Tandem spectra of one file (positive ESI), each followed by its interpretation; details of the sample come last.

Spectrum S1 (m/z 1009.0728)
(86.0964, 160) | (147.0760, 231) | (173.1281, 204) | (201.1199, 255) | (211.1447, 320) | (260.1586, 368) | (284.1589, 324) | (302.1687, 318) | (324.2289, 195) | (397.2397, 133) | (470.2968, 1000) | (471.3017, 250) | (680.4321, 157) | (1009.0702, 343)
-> Low-mass fragments fit 147.0760 C5H11N2O3+, 86.0964 C5H12N+. Retention time: 5.1 min.

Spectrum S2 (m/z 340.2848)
(95.0872, 141) | (109.1014, 175) <C8H13+> | (119.0846, 104) <C9H11+> | (133.1010, 132) <C10H13+> | (137.0949, 133) <C9H13O+> | (142.1594, 367) <C9H20N+> | (154.1209, 213) | (172.1305, 184) | (263.2389, 131) | (280.2620, 730) <C18H34NO+> | (298.2739, 1000) <C18H36NO2+> | (299.2765, 239) | (322.2747, 118) <C20H36NO2+> | (340.2854, 576) <C20H38NO3+ precursor>
-> Ion C20H38NO3+, likely [M+H]+ of C20H37NO3; structure open. Class: Fatty Acyls. Retention time: 8.0 min.

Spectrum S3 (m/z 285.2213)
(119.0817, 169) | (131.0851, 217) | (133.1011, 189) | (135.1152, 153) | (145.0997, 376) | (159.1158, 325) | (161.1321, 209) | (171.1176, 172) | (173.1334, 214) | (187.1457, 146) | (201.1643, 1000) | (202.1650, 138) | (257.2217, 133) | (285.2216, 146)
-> Composition C20H29O+; not identified further. Retention time: 7.1 min.

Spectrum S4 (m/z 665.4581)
(86.0965, 69) <C5H12N+> | (183.1482, 451) <C10H19N2O+> | (184.1523, 66) | (211.1434, 697) <C11H19N2O2+> | (212.1462, 92) | (245.1848, 145) <C12H25N2O3+> | (324.2338, 102) | (342.2392, 720) | (343.2411, 120) | (421.2810, 91) <C22H37N4O4+> | (552.3796, 54) <C33H50N3O4+> | (622.0278, 1000) | (623.0301, 132) | (665.4594, 383) <C34H61N6O7+ precursor>
-> Ion C34H61N6O7+, likely [M+H]+ of C34H60N6O7; structure open. Retention time: 4.9 min.

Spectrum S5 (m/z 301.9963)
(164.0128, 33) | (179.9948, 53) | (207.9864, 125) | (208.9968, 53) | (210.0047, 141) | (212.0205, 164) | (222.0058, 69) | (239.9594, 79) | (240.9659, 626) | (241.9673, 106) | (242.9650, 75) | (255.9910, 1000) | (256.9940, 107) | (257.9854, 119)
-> Reads as metal adduct ion. Retention time: 4.8 min.

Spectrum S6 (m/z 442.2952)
(91.0533, 42) <C7H7+> | (95.0834, 28) | (107.0868, 41) | (119.0490, 34) | (121.1008, 35) | (123.0442, 111) <C7H7O2+> | (136.0756, 1000) <C8H10NO+> | (137.0817, 96) | (147.0437, 87) <C9H7O2+> | (165.0538, 573) <C9H9O3+> | (166.0586, 51) | (166.0849, 26) | (182.0800, 231) <C9H12NO3+> | (275.1431, 37)
-> Tentatively the lipid FA 18:3 amide of tyrosine (C27H39NO4, [M+H]+). Retention time: 7.5 min.

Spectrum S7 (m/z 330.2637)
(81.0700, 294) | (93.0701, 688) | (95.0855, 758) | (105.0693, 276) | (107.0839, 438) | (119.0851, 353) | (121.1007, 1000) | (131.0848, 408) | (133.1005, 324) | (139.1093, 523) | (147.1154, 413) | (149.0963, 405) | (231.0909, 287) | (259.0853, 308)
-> Low-mass fragments fit 121.1007 C9H13+, 119.0851 C9H11+, 105.0693 C8H9+, 95.0855 C7H11+, 93.0701 C7H9+, 81.0700 C6H9+. Formula candidates: C18H36NO4+ 0.28. Retention time: 6.7 min.

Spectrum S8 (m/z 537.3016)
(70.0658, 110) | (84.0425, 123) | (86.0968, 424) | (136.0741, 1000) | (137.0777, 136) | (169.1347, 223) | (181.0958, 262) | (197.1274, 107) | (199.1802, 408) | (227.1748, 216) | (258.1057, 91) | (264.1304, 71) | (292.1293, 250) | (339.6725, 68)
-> Low-mass fragments fit 86.0968 C5H12N+, 70.0658 C4H8N+. Retention time: 5.1 min.

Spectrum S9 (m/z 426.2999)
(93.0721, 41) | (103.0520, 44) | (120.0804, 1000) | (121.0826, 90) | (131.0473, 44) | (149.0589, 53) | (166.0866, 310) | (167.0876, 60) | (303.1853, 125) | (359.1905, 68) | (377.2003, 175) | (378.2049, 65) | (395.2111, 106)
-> Low-mass fragments fit 166.0866 C9H12NO2+, 120.0804 C8H10N+. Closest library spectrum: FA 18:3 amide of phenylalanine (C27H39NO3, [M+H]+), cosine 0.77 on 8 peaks; too weak to name it. Retention time: 8.2 min.

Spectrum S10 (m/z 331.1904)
(145.0631, 130) | (149.0583, 247) <C9H9O2+> | (149.0970, 192) | (161.0952, 130) <C11H13O+> | (171.0790, 250) <C12H11O+> | (203.1062, 1000) <C13H15O2+> | (204.1102, 128) | (215.1052, 293) <C14H15O2+> | (227.1484, 113) | (229.1216, 220) <C15H17O2+> | (259.0828, 112) | (267.1758, 117) | (269.1892, 139) <C19H25O+> | (331.1899, 260) <C20H27O4+ precursor>
-> [M+H]+ of C20H26O4; best candidate, uncertain: 15-Hydroxy-7-oxodehydroabietic acid, CC(C)(O)c1ccc2c(c1)C(=O)CC1C(C)(C(=O)O)CCCC21C. Class: Prenol lipids. Retention time: 5.4 min.
Candidates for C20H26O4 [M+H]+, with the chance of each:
  58% 15-Hydroxy-7-oxodehydroabietic acid, CC(C)(O)c1ccc2c(c1)C(=O)CC1C(C)(C(=O)O)CCCC21C
  42% something else

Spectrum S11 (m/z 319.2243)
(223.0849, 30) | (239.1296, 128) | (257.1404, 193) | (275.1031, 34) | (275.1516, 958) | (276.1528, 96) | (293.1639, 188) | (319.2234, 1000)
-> Composition C18H32NaO3+; not identified further. This ion alone may not settle the call. Some main peaks are unassigned, so the spectrum may be mixed. Retention time: 7.5 min.

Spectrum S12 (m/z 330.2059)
(149.0601, 96) <C9H9O2+> | (182.1099, 52) | (210.1270, 84) <C15H16N+> | (253.1943, 60) <C19H25+> | (312.1981, 141) | (330.2064, 1000) <C20H28NO3+ precursor>
-> Tentative composition C20H28NO3+. Retention time: 6.3 min.
Candidates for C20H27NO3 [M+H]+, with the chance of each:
  11% Hetisine, C=C1CC23CC4C5C6(C)CC(O)CC57C(C2C(O)C1C(O)C37)N4C6
  7% C=C1C2CC3C4N5CC6(C)CCCC47C6C5CC3(C1O)C7(O)C2O
  6% CC1=CC23CC4(O)C5C6(C)CC(O)CC57C(C2C(O)C1CC37)N4C6
  6% Pseudokobusine, C=C1C2CC3C4N5CC6(C)CCCC47C(C2O)C3(CC5(O)C67)C1O
  70% something else

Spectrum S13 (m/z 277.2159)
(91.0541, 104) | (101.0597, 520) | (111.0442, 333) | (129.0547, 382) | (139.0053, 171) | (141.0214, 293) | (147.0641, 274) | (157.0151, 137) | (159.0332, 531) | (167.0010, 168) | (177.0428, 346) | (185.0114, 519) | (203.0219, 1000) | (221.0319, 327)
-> Tentative composition C18H29O2+. Some main peaks are unassigned, so the spectrum may be mixed. Retention time: 6.7 min.

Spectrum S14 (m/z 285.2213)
(93.0703, 43) <C7H9+> | (135.1186, 48) | (145.0679, 42) | (145.1002, 1000) <C11H13+> | (146.1057, 153) | (147.1167, 134) <C11H15+> | (159.1203, 45) | (251.1161, 64) | (262.1404, 77) | (270.2023, 45) | (285.2215, 128) <C20H29O+ precursor>
-> Tentative composition C20H29O+. Retention time: 6.2 min.

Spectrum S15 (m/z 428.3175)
(81.0713, 32) | (95.0854, 32) | (103.0549, 69) | (120.0456, 27) | (120.0804, 1000) <C8H10N+> | (121.0825, 102) | (131.0463, 48) | (149.0628, 69) | (166.0584, 36) | (166.0856, 435) <C9H12NO2+> | (167.0876, 60)
-> Tentatively the lipid FA 18:2 amide of phenylalanine (C27H41NO3, [M+H]+). This scan alone may not settle the call. Retention time: 8.6 min.

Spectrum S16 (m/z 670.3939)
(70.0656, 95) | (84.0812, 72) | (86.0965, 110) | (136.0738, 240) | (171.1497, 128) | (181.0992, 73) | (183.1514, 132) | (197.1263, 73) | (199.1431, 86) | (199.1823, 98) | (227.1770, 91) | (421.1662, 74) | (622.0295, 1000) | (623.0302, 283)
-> Low-mass fragments fit 86.0965 C5H12N+, 84.0812 C5H10N+, 70.0656 C4H8N+. Retention time: 5.0 min.

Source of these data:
Source given for the study: food metagenome
Instrument: maXis
Method: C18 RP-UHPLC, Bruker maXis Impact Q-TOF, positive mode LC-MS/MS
Material: food and beverage
Extract: ethanol
Title: Global Foodomics dataset 3500
